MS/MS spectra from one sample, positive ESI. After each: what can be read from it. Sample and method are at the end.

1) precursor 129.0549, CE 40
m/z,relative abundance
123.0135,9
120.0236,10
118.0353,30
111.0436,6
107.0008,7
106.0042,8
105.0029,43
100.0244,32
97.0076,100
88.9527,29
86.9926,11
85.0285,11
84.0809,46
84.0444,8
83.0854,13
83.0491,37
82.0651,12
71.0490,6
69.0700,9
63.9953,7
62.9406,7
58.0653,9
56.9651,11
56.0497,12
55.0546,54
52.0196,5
Precursor loses CH2O2 to 83.0491, C2H2O3 to 55.0546. The spectrum may be mixed. Retention time: 158 s.

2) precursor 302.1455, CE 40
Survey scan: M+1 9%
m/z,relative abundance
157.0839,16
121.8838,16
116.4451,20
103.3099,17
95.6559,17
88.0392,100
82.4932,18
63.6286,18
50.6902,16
Best ion formula, uncertain: C11H20N5O5+. A better scan would help confirm this. Some main peaks are unassigned, so the spectrum may be mixed. Retention time: 165 s.

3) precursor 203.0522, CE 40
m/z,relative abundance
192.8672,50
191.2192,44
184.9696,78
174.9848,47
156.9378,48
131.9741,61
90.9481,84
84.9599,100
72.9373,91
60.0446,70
Likely inorganic or metal-containing ion. The spectrum may be mixed. Retention time: 166 s.

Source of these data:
Organism or sample type: Canis lupus familiaris
MS platform: Thermo Q Exactive Orbitrap
Run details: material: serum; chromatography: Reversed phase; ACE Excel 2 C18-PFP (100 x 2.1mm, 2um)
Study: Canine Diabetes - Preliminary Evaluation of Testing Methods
